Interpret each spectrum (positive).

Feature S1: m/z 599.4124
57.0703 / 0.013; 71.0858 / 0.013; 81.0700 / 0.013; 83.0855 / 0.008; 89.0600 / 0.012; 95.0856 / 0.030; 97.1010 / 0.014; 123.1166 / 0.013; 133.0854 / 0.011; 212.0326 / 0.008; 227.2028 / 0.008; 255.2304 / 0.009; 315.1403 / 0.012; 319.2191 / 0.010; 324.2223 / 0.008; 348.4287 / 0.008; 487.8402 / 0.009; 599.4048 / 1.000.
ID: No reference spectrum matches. Formula: undetermined. Fragments with one fitting formula: 123.1166 C9H15+, 97.1010 C7H13+, 95.0856 C7H11+, 89.0600 C4H9O2+, 83.0855 C6H11+, 81.0700 C6H9+, 71.0858 C5H11+, 57.0703 C4H9+. Eluted at 8.9 min.

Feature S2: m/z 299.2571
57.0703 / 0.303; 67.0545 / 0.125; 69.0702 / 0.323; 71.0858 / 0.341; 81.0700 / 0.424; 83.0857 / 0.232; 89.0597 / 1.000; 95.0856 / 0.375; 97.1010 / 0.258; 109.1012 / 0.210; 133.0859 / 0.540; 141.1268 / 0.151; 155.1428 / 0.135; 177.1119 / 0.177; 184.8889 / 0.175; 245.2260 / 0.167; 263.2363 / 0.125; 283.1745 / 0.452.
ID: Likely formula C18H34O3 ([M+H]+, ion C18H35O3+). Confidence 0.83. Eluted at 8.9 min.
Fragment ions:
- 57.0703 = C4H9+
- 67.0545 = C5H7+
- 69.0702 = C5H9+
- 71.0858 = C5H11+
- 81.0700 = C6H9+
- 83.0857 = C6H11+
- 95.0856 = C7H11+
- 97.1010 = C7H13+
- 109.1012 = C8H13+
- 141.1268 = C9H17O+
- 155.1428 = C10H19O+
- 245.2260 = C18H29+ loss of 3 H2O
- 263.2363 = C18H31O+ loss of 2 H2O

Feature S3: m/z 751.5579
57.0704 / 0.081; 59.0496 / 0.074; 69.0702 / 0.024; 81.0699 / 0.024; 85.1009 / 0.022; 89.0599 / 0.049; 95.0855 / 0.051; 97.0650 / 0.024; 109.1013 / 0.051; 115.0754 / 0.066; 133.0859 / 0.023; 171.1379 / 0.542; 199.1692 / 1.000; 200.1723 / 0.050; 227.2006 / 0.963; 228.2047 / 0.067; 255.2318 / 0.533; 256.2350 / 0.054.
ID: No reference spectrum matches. Ranked ion formulas (unconfirmed): C40H79O12+ (score 0.20, explains 89%); C41H75N4O8+ (score 0.11, explains 89%). Fragments with one fitting formula: 115.0754 C6H11O2+, 109.1013 C8H13+, 95.0855 C7H11+, 59.0496 C3H7O+, 57.0704 C4H9+. Eluted at 9.0 min.

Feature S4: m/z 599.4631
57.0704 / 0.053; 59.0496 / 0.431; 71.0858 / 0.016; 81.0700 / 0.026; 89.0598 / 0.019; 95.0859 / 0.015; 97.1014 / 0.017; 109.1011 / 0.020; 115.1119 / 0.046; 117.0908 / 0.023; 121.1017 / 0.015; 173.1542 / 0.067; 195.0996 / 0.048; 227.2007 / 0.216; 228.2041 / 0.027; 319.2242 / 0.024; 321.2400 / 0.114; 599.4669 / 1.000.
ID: Ion formula probably C36H64NaO5+. Eluted at 9.0 min.
Fragment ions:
- 57.0704 = C4H9+
- 59.0496 = C3H7O+
- 81.0700 = C6H9+
- 109.1011 = C8H13+
- 115.1119 = C7H15O+
- 117.0908 = C6H13O2+
- 173.1542 = C10H21O2+
- 195.0996 = C9H16NaO3+
- 227.2007 = C14H27O2+
- 319.2242 = C18H32NaO3+
- 321.2400 = C18H34NaO3+
- 599.4669 = C36H64NaO5+ (precursor)

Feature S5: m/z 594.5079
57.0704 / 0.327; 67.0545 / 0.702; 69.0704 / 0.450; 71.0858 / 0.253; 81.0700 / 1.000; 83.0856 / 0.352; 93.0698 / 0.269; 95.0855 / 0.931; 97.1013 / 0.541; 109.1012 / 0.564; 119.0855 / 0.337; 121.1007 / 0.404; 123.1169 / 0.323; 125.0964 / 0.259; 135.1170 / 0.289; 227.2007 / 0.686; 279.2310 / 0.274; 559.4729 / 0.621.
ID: Likely formula C36H64O5 ([M+NH4]+, ion C36H68NO5+). Confidence 0.89. Eluted at 9.0 min.
Fragment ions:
- 57.0704 = C4H9+
- 67.0545 = C5H7+
- 69.0704 = C5H9+
- 71.0858 = C5H11+
- 81.0700 = C6H9+
- 83.0856 = C6H11+
- 93.0698 = C7H9+
- 95.0855 = C7H11+
- 97.1013 = C7H13+
- 109.1012 = C8H13+
- 119.0855 = C9H11+
- 121.1007 = C9H13+
- 123.1169 = C9H15+
- 125.0964 = C8H13O+
- 135.1170 = C10H15+
- 227.2007 = C14H27O2+
- 279.2310 = C18H31O2+
- 559.4729 = C36H63O4+ loss of H2O + NH3

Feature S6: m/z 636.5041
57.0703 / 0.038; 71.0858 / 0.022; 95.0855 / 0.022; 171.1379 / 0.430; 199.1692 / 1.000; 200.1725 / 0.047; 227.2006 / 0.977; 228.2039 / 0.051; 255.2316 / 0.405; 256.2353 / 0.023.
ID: [M+NH4]+ of C34H66O9; probably CCCCCCCCCCCC(=O)OCCOCCOCCOCCOCCOCCOC(=O)CCCCCCCCC or a near isomer. Confidence 0.73. Eluted at 9.1 min.
Possible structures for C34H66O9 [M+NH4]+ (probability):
- CCCCCCCCCCCC(=O)OCCOCCOCCOCCOCCOCCOC(=O)CCCCCCCCC, p=0.73
- other, p=0.27
Fragment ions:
- 171.1379 = C10H19O2+
- 199.1692 = C12H23O2+
- 227.2006 = C14H27O2+
- 255.2316 = C16H31O2+

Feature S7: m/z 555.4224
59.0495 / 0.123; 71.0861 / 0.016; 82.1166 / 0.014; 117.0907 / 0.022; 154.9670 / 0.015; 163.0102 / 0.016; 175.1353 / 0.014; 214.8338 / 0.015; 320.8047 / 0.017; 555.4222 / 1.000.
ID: Likely formula C30H60O7 ([M+Na]+, ion C30H60NaO7+). This ion alone may not settle the call. Confidence 0.80. Eluted at 9.2 min.
Fragment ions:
- 59.0495 = C3H7O+
- 71.0861 = C5H11+
- 117.0907 = C6H13O2+
- 555.4222 = C30H60NaO7+ (precursor)

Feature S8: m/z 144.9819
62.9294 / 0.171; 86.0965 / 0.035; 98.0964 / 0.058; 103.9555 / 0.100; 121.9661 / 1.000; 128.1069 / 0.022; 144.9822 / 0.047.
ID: Reads as inorganic or metal-containing ion. Confidence 0.80. Eluted at 9.2 min.

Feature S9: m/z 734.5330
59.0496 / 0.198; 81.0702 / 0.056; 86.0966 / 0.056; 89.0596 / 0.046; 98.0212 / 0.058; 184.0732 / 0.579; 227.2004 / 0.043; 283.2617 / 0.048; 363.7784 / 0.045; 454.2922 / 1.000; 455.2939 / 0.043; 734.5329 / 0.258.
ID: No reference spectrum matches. Formula: undetermined. Fragments with one fitting formula: 86.0966 C5H12N+, 81.0702 C6H9+, 59.0496 C3H7O+. Eluted at 9.2 min.

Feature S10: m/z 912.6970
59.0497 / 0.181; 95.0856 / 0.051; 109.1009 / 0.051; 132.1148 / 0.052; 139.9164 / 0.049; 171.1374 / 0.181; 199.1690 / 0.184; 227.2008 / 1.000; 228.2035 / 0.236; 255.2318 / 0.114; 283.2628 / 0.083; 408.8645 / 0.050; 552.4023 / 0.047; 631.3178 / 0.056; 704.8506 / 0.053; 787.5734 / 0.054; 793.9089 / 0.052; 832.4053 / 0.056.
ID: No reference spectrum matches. Formula: undetermined. Fragments with one fitting formula: 109.1009 C8H13+, 95.0856 C7H11+, 59.0497 C3H7O+. Eluted at 9.2 min.

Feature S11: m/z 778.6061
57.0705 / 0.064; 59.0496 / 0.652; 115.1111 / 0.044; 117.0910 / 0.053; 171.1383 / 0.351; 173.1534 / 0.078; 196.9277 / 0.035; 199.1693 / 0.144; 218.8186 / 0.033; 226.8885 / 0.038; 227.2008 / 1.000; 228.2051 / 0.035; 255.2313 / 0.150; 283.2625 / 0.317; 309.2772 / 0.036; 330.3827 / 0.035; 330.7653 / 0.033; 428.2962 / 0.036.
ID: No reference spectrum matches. Formula: undetermined. Fragments with one fitting formula: 171.1383 C10H19O2+, 117.0910 C6H13O2+, 59.0496 C3H7O+, 57.0705 C4H9+. Eluted at 9.4 min.

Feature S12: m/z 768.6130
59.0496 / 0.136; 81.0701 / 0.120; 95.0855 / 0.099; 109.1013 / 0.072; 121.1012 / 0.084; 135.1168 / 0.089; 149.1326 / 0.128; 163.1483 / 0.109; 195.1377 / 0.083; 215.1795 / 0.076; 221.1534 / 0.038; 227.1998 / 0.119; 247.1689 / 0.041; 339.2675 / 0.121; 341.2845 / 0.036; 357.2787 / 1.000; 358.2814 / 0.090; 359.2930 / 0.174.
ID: Tentatively CC(CCC(=O)O)C1CCC2C3CCC4CC(OC(=O)CCC(C)C5CCC6C7C(O)CC8CC(O)CCC8(C)C7CCC56C)CCC4(C)C3CCC12C or a related isomer (C48H78O6, [M+NH4]+). Class: Steroids and steroid derivatives. Confidence 0.52. Eluted at 9.4 min.
Possible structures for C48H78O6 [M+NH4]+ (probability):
- CC(CCC(=O)O)C1CCC2C3CCC4CC(OC(=O)CCC(C)C5CCC6C7C(O)CC8CC(O)CCC8(C)C7CCC56C)CCC4(C)C3CCC12C, p=0.06
- CC(CCC(=O)O)C1CCC2C3CCC4CC(OC(=O)CCC(C)C5CCC6C7CC(O)C8CC(O)CCC8(C)C7CCC56C)CCC4(C)C3CCC12C, p=0.05
- CC(CCC(=O)OC1CCC2(C)C(C1)CC(O)C1C2CCC2(C)C(C(C)CCC(=O)O)CCC12)C1CCC2C3C(O)CC4CCCCC4(C)C3CCC12C, p=0.04
- other, p=0.85
Fragment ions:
- 59.0496 = C3H7O+
- 81.0701 = C6H9+
- 95.0855 = C7H11+
- 109.1013 = C8H13+
- 121.1012 = C9H13+
- 135.1168 = C10H15+
- 149.1326 = C11H17+
- 163.1483 = C12H19+
- 195.1377 = C12H19O2+
- 215.1795 = C16H23+
- 227.1998 = C14H27O2+
- 247.1689 = C16H23O2+
- 339.2675 = C24H35O+
- 357.2787 = C24H37O2+
- 359.2930 = C24H39O2+

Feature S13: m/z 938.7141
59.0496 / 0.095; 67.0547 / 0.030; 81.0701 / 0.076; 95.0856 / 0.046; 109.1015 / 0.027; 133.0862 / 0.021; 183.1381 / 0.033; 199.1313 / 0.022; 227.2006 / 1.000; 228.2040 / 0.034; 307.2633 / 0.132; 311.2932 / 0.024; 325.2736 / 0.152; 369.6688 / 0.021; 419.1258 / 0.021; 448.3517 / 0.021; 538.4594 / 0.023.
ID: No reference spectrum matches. Formula: undetermined. Fragments with one fitting formula: 81.0701 C6H9+, 59.0496 C3H7O+. Eluted at 9.4 min.

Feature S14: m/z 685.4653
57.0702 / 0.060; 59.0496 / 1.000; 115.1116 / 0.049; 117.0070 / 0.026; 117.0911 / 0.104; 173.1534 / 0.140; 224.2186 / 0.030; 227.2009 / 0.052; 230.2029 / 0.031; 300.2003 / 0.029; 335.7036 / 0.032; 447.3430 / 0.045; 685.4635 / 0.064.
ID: Ion formula probably C36H70KO9+. This ion alone may not settle the call. Confidence 0.65. Eluted at 9.4 min.
Fragment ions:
- 57.0702 = C4H9+
- 59.0496 = C3H7O+
- 115.1116 = C7H15O+
- 117.0911 = C6H13O2+
- 173.1534 = C10H21O2+
- 227.2009 = C14H27O2+
- 685.4635 = C36H70KO9+ (precursor)

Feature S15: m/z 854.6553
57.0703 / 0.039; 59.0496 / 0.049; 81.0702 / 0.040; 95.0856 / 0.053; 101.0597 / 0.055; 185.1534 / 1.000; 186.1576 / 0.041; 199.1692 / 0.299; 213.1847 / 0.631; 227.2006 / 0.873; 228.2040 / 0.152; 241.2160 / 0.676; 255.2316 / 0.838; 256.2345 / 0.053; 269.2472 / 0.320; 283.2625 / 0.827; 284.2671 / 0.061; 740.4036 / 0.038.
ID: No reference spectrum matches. Formula: undetermined. Fragments with one fitting formula: 101.0597 C5H9O2+, 95.0856 C7H11+. Eluted at 9.4 min.

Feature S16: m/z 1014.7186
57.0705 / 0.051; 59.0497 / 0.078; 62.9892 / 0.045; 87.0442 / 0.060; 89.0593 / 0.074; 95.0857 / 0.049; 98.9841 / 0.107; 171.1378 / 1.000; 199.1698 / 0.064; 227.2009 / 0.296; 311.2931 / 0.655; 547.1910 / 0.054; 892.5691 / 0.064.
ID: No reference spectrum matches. Formula: undetermined. Fragments with one fitting formula: 89.0593 C4H9O2+, 87.0442 C4H7O2+, 59.0497 C3H7O+, 57.0705 C4H9+. Eluted at 9.5 min.

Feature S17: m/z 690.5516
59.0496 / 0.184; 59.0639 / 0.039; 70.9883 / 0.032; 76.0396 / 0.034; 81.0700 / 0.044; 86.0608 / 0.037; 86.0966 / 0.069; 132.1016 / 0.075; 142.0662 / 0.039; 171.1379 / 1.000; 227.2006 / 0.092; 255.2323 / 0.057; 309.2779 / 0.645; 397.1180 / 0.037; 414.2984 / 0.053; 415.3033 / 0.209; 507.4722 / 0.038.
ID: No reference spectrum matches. Ranked ion formulas (unconfirmed): C38H76NO9+ (score 0.83, explains 83%). Top candidate: [M+H]+ of C38H75NO9. Under C38H76NO9+: fragment formulas: 415.3033 C23H43O6+, 309.2779 C20H37O2+, 255.2323 C16H31O2+, 227.2006 C14H27O2+, 171.1379 C10H19O2+, 132.1016 C6H14NO2+, 86.0966 C5H12N+, 81.0700 C6H9+, 59.0496 C3H7O+. Eluted at 9.5 min.

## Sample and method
Species: Homo sapiens
Mass spectrometer: Q Exactive
Study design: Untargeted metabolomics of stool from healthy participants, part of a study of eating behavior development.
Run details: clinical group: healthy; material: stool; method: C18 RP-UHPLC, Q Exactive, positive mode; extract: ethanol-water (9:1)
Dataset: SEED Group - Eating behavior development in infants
Tags: Metabolomics
